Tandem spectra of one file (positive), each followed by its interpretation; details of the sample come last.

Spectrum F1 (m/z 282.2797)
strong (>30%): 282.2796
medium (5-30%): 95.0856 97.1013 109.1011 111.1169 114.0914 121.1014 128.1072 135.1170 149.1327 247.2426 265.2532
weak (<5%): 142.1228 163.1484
A weak lead: FA 18:1 amide, C18H35NO, [M+H]+. Observed at 7.1 min.
Peak formulas, by exact mass: m/z 95.0856 C7H11+ | m/z 97.1013 C7H13+ | m/z 109.1011 C8H13+ | m/z 111.1169 C8H15+ | m/z 114.0914 C6H12NO+ | m/z 121.1014 C9H13+ | m/z 128.1072 C7H14NO+ | m/z 135.1170 C10H15+ | m/z 142.1228 C8H16NO+ | m/z 149.1327 C11H17+ | m/z 247.2426 C18H31+ loss of H2O + NH3 | m/z 265.2532 C18H33O+ loss of NH3 | m/z 282.2796 C18H36NO+ (precursor)

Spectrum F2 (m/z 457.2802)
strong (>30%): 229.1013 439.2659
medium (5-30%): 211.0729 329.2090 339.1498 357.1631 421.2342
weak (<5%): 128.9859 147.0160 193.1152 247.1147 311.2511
Ion formula probably C24H41O8+. This scan alone may not settle the call. Observed at 4.9 min.

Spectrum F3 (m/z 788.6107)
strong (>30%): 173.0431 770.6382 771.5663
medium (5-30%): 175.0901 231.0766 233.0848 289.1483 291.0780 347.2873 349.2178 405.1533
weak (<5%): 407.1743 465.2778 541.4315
Ion formula probably C40H86NO13+. This scan alone may not settle the call. Observed at 7.0 min.

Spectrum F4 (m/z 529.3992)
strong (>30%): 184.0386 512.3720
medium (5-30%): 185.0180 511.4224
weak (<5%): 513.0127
Ion formula probably C32H53N2O4+. This scan alone may not settle the call. Observed at 7.9 min.

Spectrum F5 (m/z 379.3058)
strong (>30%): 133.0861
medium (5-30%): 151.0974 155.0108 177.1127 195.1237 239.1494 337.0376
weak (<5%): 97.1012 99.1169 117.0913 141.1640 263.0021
[M+H]+ of C20H42O6; a weak lead is 2-[2-[2-[2-(2-decoxyethoxy)ethoxy]ethoxy]ethoxy]ethanol, CCCCCCCCCCOCCOCCOCCOCCOCCO or something close to it. Class: Organooxygen compounds. Observed at 6.3 min.
Peak formulas, by exact mass: m/z 99.1169 C7H15+ | m/z 117.0913 C6H13O2+ | m/z 133.0861 C6H13O3+ | m/z 151.0974 C6H15O4+ | m/z 177.1127 C8H17O4+ | m/z 195.1237 C8H19O5+ | m/z 239.1494 C10H23O6+
Chance of each structure for C20H42O6 [M+H]+: 2-[2-[2-[2-(2-decoxyethoxy)ethoxy]ethoxy]ethoxy]ethanol, CCCCCCCCCCOCCOCCOCCOCCOCCO (0.58) | CCCCCCC(C)CCOCCOCCOCCOCCOCCO (0.03) | CCCCCC(C)CCCOCCOCCOCCOCCOCCO (0.03) | not listed (0.36)

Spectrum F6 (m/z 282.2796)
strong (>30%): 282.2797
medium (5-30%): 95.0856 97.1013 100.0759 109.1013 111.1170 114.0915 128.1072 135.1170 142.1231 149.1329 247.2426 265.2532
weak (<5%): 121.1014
A weak lead: FA 18:1 amide, C18H35NO, [M+H]+. Observed at 6.9 min.
Peak formulas, by exact mass: m/z 95.0856 C7H11+ | m/z 97.1013 C7H13+ | m/z 100.0759 C5H10NO+ | m/z 109.1013 C8H13+ | m/z 111.1170 C8H15+ | m/z 114.0915 C6H12NO+ | m/z 121.1014 C9H13+ | m/z 128.1072 C7H14NO+ | m/z 135.1170 C10H15+ | m/z 142.1231 C8H16NO+ | m/z 149.1329 C11H17+ | m/z 247.2426 C18H31+ loss of H2O + NH3 | m/z 265.2532 C18H33O+ loss of NH3 | m/z 282.2797 C18H36NO+ (precursor)

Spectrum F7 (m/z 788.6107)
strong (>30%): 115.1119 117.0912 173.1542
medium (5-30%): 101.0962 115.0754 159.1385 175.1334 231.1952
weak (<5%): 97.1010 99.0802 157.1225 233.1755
Ion C40H86NO13+, likely [M+NH4]+ of C40H82O13; structure open. Class: Organooxygen compounds. Observed at 7.0 min.
Peak formulas, by exact mass: m/z 101.0962 C6H13O+ | m/z 115.0754 C6H11O2+ | m/z 115.1119 C7H15O+ | m/z 117.0912 C6H13O2+ | m/z 159.1385 C9H19O2+ | m/z 173.1542 C10H21O2+ | m/z 175.1334 C9H19O3+ | m/z 231.1952 C13H27O3+ | m/z 233.1755 C12H25O4+
Chance of each structure for C40H82O13 [M+NH4]+: CCCCOCC(C)OCC(C)OCC(C)OCC(C)OCC(C)OCC(C)OCC(C)OCC(C)OCC(C)OCC(C)OCC(C)OCC(C)O (0.49) | CCCCOC(C)COC(C)COC(C)COC(C)COC(C)COC(C)COC(C)COC(C)COC(C)COC(C)COC(C)COC(C)CO (0.15) | not listed (0.36)

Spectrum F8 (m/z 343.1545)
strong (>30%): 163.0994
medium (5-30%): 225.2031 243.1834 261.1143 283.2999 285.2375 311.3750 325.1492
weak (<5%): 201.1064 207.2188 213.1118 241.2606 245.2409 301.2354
Ion formula probably C20H23O5+. This scan alone may not settle the call. Some main peaks are unassigned, so the spectrum may be mixed. Observed at 5.4 min.

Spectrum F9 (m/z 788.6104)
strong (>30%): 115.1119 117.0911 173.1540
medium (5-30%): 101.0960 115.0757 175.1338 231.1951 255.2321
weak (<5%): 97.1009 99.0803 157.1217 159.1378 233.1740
Ion C40H86NO13+, likely [M+NH4]+ of C40H82O13; structure open. Class: Organooxygen compounds. Observed at 7.2 min.
Peak formulas, by exact mass: m/z 97.1009 C7H13+ | m/z 99.0803 C6H11O+ | m/z 101.0960 C6H13O+ | m/z 115.0757 C6H11O2+ | m/z 115.1119 C7H15O+ | m/z 117.0911 C6H13O2+ | m/z 173.1540 C10H21O2+ | m/z 175.1338 C9H19O3+ | m/z 231.1951 C13H27O3+ | m/z 255.2321 C16H31O2+
Chance of each structure for C40H82O13 [M+NH4]+: CCCCOCC(C)OCC(C)OCC(C)OCC(C)OCC(C)OCC(C)OCC(C)OCC(C)OCC(C)OCC(C)OCC(C)OCC(C)O (0.49) | CCCCOC(C)COC(C)COC(C)COC(C)COC(C)COC(C)COC(C)COC(C)COC(C)COC(C)COC(C)COC(C)CO (0.15) | not listed (0.36)

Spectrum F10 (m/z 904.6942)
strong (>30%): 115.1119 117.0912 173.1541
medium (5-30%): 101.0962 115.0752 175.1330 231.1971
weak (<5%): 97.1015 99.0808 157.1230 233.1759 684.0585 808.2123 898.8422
Ion formula probably C46H98NO15+. Observed at 7.4 min.
Peak formulas, by exact mass: m/z 101.0962 C6H13O+ | m/z 115.0752 C6H11O2+ | m/z 115.1119 C7H15O+ | m/z 117.0912 C6H13O2+ | m/z 173.1541 C10H21O2+ | m/z 175.1330 C9H19O3+
Chance of each structure for C46H94O15 [M+NH4]+: CCCCOCC(C)OCC(C)OCC(C)OCC(C)OCC(C)OCC(C)OCC(C)OCC(C)OCC(C)OCC(C)OCC(C)OCC(C)OCC(C)OCC(C)O (0.43) | CCCCOC(C)COC(C)COC(C)COC(C)COC(C)COC(C)COC(C)COC(C)COC(C)COC(C)COC(C)COC(C)COC(C)COC(C)CO (0.09) | not listed (0.48)

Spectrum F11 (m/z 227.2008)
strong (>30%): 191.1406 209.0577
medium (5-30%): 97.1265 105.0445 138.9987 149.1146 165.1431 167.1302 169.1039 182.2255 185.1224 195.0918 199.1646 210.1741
Ion formula C14H27O2+; adduct and structure open. This scan alone may not settle the call. Some main peaks are unassigned, so the spectrum may be mixed. Observed at 7.0 min.

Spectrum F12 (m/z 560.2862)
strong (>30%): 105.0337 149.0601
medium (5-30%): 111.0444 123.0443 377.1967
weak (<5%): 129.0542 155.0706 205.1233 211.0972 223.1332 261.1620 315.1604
Ion C30H42NO9+, likely [M+NH4]+ of C30H38O9; structure open. Observed at 5.6 min.
Peak formulas, by exact mass: m/z 105.0337 C7H5O+ | m/z 111.0444 C6H7O2+ | m/z 123.0443 C7H7O2+ | m/z 149.0601 C9H9O2+ | m/z 205.1233 C13H17O2+ | m/z 377.1967 C21H29O6+

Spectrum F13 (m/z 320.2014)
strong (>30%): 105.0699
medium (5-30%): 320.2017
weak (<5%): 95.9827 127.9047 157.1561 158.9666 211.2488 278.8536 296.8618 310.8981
Ion formula probably C22H26NO+. Observed at 7.5 min.
Peak formulas, by exact mass: m/z 105.0699 C8H9+ | m/z 320.2017 C22H26NO+ (precursor)

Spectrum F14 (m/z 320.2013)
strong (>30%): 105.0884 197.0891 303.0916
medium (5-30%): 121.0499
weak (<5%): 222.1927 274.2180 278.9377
Ion formula probably C22H26NO+. This scan alone may not settle the call. Some main peaks are unassigned, so the spectrum may be mixed. Observed at 6.8 min.

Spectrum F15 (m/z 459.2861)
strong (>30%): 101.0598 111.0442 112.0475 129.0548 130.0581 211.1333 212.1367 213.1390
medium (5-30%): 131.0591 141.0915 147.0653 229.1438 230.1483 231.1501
Small ions: 147.0653 C6H11O4+, 141.0915 C8H13O2+, 129.0548 C6H9O3+, 111.0442 C6H7O2+, 101.0598 C5H9O2+. Tentative formulas, best first: C26H39N2O5+ (60% of fragment height). Observed at 4.9 min.

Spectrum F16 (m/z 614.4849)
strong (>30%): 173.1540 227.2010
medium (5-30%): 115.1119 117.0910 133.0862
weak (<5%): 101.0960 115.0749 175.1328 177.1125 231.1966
Small ions: 173.1540 C10H21O2+, 133.0862 C6H13O3+, 117.0910 C6H13O2+, 115.1119 C7H15O+. Observed at 6.5 min.

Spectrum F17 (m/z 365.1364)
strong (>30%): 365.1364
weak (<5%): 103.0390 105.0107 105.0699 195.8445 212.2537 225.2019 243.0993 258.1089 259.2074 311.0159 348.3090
Ion formula probably C20H22NaO5+. Observed at 5.4 min.
Peak formulas, by exact mass: m/z 103.0390 C4H7O3+ | m/z 105.0699 C8H9+ | m/z 243.0993 C13H16NaO3+ | m/z 365.1364 C20H22NaO5+ (precursor)

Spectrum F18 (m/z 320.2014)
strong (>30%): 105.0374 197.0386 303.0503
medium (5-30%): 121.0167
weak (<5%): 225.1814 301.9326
Ion formula probably C22H26NO+. This scan alone may not settle the call. Some main peaks are unassigned, so the spectrum may be mixed. Observed at 7.3 min.

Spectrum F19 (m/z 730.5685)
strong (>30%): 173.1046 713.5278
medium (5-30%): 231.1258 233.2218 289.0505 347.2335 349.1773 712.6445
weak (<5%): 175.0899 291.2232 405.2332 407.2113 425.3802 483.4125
Ion formula probably C37H80NO12+. This scan alone may not settle the call. Observed at 6.9 min.

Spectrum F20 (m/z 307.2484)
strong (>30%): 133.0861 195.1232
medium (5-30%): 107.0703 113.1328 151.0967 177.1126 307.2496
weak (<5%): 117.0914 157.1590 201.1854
Likely CCCCCCCCOCCOCCOCCOCCO (C16H34O5, [M+H]+). Class: Organooxygen compounds. Observed at 4.9 min.
Peak formulas, by exact mass: m/z 107.0703 C4H11O3+ (piece *OCCOCCO) | m/z 113.1328 C8H17+ (piece *CCCCCCCC) | m/z 133.0861 C6H13O3+ (piece *CCOCCOCCO) | m/z 151.0967 C6H15O4+ (piece *OCCOCCOCCO) | m/z 157.1590 C10H21O+ (piece *CCOCCCCCCCC) | m/z 177.1126 C8H17O4+ (piece *CCOCCOCCOCCO) | m/z 195.1232 C8H19O5+ (piece *OCCOCCOCCOCCO) | m/z 307.2496 C16H35O5+ (precursor)
Chance of each structure for C16H34O5 [M+H]+: CCCCCCCCOCCOCCOCCOCCO (0.82) | not listed (0.18)

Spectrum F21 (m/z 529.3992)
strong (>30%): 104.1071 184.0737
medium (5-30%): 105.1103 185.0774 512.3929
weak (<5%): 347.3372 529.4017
Small ions: 104.1071 C5H14NO+. Commonly read as 104.1071 (choline), though other structures fit. Tentative formulas, best first: C32H53N2O4+ (57% of fragment height); C25H58N2O7P+ (73% of fragment height). Observed at 7.9 min.

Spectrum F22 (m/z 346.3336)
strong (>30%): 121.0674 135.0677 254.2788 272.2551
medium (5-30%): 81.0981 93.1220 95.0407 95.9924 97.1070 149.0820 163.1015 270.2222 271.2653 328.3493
Unassigned. Observed at 8.1 min.

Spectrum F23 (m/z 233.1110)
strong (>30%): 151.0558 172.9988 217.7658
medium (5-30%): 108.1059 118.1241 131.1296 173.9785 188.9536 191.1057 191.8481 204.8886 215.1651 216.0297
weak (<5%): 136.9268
Ion formula C13H17N2S+; adduct and structure open. This scan alone may not settle the call. Some main peaks are unassigned, so the spectrum may be mixed. Observed at 5.5 min.

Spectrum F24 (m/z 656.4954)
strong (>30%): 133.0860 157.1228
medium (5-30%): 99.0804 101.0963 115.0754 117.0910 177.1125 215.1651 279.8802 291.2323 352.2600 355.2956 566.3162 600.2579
Ion C33H70NO11+, likely [M+NH4]+ of C33H66O11; structure open. Class: Organooxygen compounds. This scan alone may not settle the call. Observed at 5.6 min.
Peak formulas, by exact mass: m/z 99.0804 C6H11O+ | m/z 101.0963 C6H13O+ | m/z 115.0754 C6H11O2+ | m/z 117.0910 C6H13O2+ | m/z 133.0860 C6H13O3+ | m/z 157.1228 C9H17O2+ | m/z 177.1125 C8H17O4+ | m/z 215.1651 C12H23O3+ | m/z 291.2323 C19H31O2+
Chance of each structure for C33H66O11 [M+NH4]+: C=CCOC(C)COC(C)COC(C)COC(C)COC(C)COC(C)COC(C)COC(C)COC(C)COC(C)CO (in silico) (0.08) | C=CCOCC(C)OCC(C)OCC(C)OCC(C)OCC(C)OCC(C)OCC(C)OCC(C)OCC(C)OCC(C)O (in silico) (0.07) | C=CCOCCCOCCCOCCCOCCCOCCCOCCCOCCCOCCCOCCCOCC(C)O (0.03) | CCC(C)(C)C(=O)OCC(C)OCC(C)OCC(C)OCC(C)OCC(C)OCC(C)OCC(C)OCC(C)OCC(C)O (0.03) | not listed (0.79)

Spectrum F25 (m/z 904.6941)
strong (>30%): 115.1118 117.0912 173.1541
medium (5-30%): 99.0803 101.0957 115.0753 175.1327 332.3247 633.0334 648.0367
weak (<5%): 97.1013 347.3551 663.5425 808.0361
Ion formula probably C46H98NO15+. Observed at 7.6 min.
Peak formulas, by exact mass: m/z 97.1013 C7H13+ | m/z 99.0803 C6H11O+ | m/z 101.0957 C6H13O+ | m/z 115.0753 C6H11O2+ | m/z 115.1118 C7H15O+ | m/z 117.0912 C6H13O2+ | m/z 173.1541 C10H21O2+ | m/z 175.1327 C9H19O3+
Chance of each structure for C46H94O15 [M+NH4]+: CCCCOCC(C)OCC(C)OCC(C)OCC(C)OCC(C)OCC(C)OCC(C)OCC(C)OCC(C)OCC(C)OCC(C)OCC(C)OCC(C)OCC(C)O (0.43) | CCCCOC(C)COC(C)COC(C)COC(C)COC(C)COC(C)COC(C)COC(C)COC(C)COC(C)COC(C)COC(C)COC(C)COC(C)CO (0.09) | not listed (0.48)

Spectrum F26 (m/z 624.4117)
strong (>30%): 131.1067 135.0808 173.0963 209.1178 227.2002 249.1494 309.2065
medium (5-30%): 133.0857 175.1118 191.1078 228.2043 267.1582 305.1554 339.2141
Small ions: 135.0808 C9H11O+, 133.0857 C6H13O3+, 131.1067 C7H15O2+. Observed at 5.4 min.

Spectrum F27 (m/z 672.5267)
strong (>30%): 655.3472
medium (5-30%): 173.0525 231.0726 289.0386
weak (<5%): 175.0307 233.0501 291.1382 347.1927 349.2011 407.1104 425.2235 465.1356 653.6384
Ion formula C34H74NO11+; adduct and structure open. This scan alone may not settle the call. Some main peaks are unassigned, so the spectrum may be mixed. Observed at 6.6 min.

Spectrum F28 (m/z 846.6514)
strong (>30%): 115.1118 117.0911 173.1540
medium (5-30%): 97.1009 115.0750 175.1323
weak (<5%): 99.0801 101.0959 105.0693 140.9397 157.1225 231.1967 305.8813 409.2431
Ion C43H92NO14+, likely [M+NH4]+ of C43H88O14; structure open. Class: Organooxygen compounds. Observed at 7.4 min.
Peak formulas, by exact mass: m/z 97.1009 C7H13+ | m/z 101.0959 C6H13O+ | m/z 105.0693 C8H9+ | m/z 115.0750 C6H11O2+ | m/z 115.1118 C7H15O+ | m/z 117.0911 C6H13O2+ | m/z 157.1225 C9H17O2+ | m/z 173.1540 C10H21O2+ | m/z 175.1323 C9H19O3+ | m/z 231.1967 C13H27O3+
Chance of each structure for C43H88O14 [M+NH4]+: CCCCOCC(C)OCC(C)OCC(C)OCC(C)OCC(C)OCC(C)OCC(C)OCC(C)OCC(C)OCC(C)OCC(C)OCC(C)OCC(C)O (in silico) (0.17) | CCCCOC(C)COC(C)COC(C)COC(C)COC(C)COC(C)COC(C)COC(C)COC(C)COC(C)COC(C)COC(C)COC(C)CO (0.09) | not listed (0.74)

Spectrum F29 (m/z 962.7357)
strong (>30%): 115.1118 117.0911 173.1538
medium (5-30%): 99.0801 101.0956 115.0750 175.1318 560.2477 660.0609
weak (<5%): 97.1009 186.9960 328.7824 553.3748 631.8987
Ion formula probably C49H104NO16+. Observed at 7.7 min.
Peak formulas, by exact mass: m/z 97.1009 C7H13+ | m/z 99.0801 C6H11O+ | m/z 101.0956 C6H13O+ | m/z 115.0750 C6H11O2+ | m/z 115.1118 C7H15O+ | m/z 117.0911 C6H13O2+ | m/z 173.1538 C10H21O2+
Chance of each structure for C49H100O16 [M+NH4]+: CCCCOCC(C)OCC(C)OCC(C)OCC(C)OCC(C)OCC(C)OCC(C)OCC(C)OCC(C)OCC(C)OCC(C)OCC(C)OCC(C)OCC(C)OCC(C)O (in silico) (0.13) | not listed (0.87)

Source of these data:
Organism or sample type: Homo sapiens
MS platform: LTQ Orbitrap Velos
Study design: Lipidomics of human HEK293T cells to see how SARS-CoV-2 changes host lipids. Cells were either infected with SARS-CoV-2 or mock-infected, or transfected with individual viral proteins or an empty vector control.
Sample metadata: material: cells; treatment: mock infection; strain: HEK293T-ACE2
Title: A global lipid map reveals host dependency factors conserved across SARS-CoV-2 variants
